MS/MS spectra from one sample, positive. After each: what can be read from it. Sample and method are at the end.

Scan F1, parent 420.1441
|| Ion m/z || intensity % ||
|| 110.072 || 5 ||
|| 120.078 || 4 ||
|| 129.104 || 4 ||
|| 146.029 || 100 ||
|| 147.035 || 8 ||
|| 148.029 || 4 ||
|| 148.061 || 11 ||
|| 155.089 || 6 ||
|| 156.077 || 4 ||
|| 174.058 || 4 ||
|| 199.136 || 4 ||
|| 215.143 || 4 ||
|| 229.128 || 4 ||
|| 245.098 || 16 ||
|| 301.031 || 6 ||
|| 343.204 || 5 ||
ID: Ion formula probably C16H26N3O8S+. A better scan would help confirm this. Eluted at 2.4 min.

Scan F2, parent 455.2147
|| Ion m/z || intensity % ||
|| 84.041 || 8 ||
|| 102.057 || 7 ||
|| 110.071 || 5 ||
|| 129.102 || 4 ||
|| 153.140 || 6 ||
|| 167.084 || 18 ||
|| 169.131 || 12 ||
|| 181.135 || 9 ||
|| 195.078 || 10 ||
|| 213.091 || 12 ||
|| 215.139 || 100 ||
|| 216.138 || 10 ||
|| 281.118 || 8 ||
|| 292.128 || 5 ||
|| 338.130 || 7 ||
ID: Ion formula probably C20H31N4O8+. A better scan would help confirm this. Eluted at 2.3 min.
Candidates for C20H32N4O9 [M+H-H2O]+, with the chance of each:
- CC(C)C(NC(=O)C1CCCN1C(=O)C(CCC(=O)O)NC(=O)C(N)CCC(=O)O)C(=O)O (in silico): 0.10
- none of these: 0.90

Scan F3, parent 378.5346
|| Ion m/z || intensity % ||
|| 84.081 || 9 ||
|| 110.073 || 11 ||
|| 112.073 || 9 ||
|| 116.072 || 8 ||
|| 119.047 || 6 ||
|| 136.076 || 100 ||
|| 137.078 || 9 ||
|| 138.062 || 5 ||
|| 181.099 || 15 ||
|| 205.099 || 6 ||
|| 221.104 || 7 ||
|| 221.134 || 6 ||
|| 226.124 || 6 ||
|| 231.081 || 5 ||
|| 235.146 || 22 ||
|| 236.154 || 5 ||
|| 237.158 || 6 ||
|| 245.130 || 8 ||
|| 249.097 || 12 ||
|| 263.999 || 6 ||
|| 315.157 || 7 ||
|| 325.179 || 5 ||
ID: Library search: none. Formula: undetermined. Small ions: 136.076 C8H10NO+, 84.081 C5H10N+. Eluted at 2.4 min.

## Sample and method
Acquired on: maXis
Treatment: Cholic acid
Setting: bioreactor
Time: 0 h
Data set: Bile Acid Bioreactor Samples
